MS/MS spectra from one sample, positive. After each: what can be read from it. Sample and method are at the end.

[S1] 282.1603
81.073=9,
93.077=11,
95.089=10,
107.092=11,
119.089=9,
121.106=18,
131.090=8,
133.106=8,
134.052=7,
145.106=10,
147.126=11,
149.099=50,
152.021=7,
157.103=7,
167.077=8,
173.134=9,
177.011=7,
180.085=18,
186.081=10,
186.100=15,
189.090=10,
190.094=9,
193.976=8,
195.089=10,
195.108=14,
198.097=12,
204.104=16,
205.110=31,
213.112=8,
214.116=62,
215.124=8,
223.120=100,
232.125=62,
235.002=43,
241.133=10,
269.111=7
No confident match or formula. Observed at 5.4 min.

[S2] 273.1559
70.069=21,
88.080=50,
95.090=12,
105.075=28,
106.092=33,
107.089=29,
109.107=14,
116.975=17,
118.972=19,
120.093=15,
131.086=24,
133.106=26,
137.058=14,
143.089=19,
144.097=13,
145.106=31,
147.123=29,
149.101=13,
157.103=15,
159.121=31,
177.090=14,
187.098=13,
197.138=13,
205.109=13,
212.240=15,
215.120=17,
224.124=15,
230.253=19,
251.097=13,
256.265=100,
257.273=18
Unknown. Observed at 5.4 min.

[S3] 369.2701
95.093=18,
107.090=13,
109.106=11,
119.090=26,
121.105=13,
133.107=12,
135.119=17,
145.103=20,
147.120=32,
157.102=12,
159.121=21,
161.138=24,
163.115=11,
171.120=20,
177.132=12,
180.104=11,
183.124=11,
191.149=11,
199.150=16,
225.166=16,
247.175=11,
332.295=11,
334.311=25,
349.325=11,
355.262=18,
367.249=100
No annotation. Observed at 5.6 min.

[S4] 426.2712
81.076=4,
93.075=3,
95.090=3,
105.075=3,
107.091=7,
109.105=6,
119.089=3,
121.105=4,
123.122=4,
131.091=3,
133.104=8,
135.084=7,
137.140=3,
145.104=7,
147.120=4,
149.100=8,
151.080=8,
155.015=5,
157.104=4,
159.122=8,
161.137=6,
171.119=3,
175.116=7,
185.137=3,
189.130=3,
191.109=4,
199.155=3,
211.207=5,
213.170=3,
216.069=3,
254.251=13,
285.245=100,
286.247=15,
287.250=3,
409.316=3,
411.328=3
Formula candidates: C23H40NO4S+ (score 0.14, explains 78%). Observed at 6.1 min.

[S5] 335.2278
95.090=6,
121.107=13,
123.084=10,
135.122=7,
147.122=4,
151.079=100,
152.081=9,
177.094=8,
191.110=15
Formula candidates: C17H35O4S+ (score 0.40, explains 56%). Observed at 6.1 min.

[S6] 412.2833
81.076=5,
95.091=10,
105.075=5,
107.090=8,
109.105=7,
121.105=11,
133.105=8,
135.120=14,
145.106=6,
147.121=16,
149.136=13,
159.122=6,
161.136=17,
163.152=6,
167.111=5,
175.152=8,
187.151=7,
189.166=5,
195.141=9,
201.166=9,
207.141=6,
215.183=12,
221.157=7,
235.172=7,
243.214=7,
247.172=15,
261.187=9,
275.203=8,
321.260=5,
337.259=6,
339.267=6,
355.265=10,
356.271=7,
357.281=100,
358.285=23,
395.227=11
Ion formula probably C26H38NO3+. The call may need more than this one scan. Observed at 6.2 min.
Peak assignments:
187.151: C14H19+
189.166: C14H21+
201.166: C15H21+
207.141: C13H19O2+
215.183: C16H23+ (loss of C10H15NO3)
221.157: C14H21O2+ (loss of C12H17NO)
235.172: C15H23O2+ (loss of C11H15NO)
243.214: C18H27+ (loss of C8H11NO3)
247.172: C16H23O2+ (loss of C10H15NO)
261.187: C17H25O2+ (loss of C9H13NO)
275.203: C18H27O2+ (loss of C8H11NO)
321.260: C24H33+ (loss of C2H5NO3)
339.267: C24H35O+ (loss of C2H3NO2)
355.265: C24H35O2+ (loss of C2H3NO)
357.281: C24H37O2+ (loss of C2HNO)

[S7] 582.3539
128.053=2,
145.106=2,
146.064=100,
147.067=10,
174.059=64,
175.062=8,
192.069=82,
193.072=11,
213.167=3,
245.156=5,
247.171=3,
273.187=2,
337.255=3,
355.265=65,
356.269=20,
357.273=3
Ion formula probably C30H50N3O6S+. The selected precursor is its M+2 isotope peak. Observed at 6.3 min.

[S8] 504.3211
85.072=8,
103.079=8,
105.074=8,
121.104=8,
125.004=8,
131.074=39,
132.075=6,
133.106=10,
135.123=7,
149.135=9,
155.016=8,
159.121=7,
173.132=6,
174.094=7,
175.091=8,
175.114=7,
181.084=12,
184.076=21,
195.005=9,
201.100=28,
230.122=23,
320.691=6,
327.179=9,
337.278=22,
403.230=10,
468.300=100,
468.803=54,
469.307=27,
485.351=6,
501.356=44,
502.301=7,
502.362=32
Losses from the precursor: 2 H2O to 468.300. Observed at 6.6 min.

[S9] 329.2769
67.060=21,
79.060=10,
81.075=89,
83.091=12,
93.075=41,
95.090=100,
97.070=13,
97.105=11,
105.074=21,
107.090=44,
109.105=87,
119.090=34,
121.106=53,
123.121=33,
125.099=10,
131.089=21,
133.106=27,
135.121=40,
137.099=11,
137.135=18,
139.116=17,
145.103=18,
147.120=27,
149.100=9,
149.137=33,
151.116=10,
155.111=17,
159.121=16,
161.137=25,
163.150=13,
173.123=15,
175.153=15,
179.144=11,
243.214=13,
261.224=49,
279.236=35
Unknown. Observed at 6.6 min.

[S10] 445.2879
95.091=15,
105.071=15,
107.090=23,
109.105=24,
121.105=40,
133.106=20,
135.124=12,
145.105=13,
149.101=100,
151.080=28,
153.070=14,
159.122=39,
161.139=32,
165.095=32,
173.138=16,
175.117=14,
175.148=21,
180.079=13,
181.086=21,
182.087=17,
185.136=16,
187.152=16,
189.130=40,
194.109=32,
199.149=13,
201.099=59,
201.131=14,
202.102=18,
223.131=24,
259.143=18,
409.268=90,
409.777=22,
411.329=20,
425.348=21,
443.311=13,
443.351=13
Losses from the precursor: 2 H2O to 409.268. Observed at 6.9 min.

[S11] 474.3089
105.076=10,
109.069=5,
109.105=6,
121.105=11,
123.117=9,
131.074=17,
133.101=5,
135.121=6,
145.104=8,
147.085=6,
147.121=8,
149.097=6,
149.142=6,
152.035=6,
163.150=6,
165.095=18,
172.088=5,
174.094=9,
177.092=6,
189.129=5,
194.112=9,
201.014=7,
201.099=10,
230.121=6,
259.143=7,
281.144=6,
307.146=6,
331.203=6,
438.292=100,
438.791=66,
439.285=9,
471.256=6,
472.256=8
Unknown. Observed at 7.1 min.

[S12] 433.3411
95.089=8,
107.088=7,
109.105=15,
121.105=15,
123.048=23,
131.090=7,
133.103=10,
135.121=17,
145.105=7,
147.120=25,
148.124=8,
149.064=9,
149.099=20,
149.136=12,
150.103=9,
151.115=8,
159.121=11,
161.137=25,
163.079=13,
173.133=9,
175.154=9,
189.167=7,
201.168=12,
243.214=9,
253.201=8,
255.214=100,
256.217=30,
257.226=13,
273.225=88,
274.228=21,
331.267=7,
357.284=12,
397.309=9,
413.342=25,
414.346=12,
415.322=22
Formula candidates: C26H45N2O3+ (score 0.28, explains 39%). Observed at 7.2 min.

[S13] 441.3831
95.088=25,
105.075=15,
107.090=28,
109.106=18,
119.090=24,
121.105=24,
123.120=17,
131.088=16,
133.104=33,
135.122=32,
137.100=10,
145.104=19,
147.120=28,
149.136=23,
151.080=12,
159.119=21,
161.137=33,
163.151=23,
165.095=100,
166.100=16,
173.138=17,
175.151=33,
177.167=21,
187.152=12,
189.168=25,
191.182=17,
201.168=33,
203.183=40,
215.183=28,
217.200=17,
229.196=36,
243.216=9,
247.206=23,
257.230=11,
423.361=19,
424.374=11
Unknown. Observed at 7.6 min.

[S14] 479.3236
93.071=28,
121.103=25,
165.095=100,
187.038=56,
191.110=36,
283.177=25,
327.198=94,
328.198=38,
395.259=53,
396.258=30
No confident match or formula. Observed at 7.7 min.

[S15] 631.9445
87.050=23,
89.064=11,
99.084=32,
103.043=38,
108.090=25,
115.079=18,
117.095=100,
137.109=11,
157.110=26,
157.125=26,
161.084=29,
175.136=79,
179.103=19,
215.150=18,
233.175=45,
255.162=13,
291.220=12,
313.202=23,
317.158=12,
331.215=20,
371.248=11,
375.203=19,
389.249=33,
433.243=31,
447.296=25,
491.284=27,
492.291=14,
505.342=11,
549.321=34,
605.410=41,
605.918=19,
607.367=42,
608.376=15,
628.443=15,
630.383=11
Unknown. Observed at 8.0 min.

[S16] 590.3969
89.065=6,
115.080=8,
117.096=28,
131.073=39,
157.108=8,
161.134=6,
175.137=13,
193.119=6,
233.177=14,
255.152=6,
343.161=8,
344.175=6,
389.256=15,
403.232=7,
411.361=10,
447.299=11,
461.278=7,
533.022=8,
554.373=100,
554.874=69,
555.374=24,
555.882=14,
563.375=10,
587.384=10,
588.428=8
Losses from the precursor: 2 H2O to 554.373. Observed at 8.1 min.

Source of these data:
Species: Mus musculus
MS platform: impact
Time: day 49 post-infection
Latitude and longitude as deposited: 32.84 N, 117.26 W
Material: feces
Health: healthy
Treatment: uninfected control
Extract: 50% methanol
Infection phase: post
Method: LC-MS C18 positive ESI, maXis Impact
Repository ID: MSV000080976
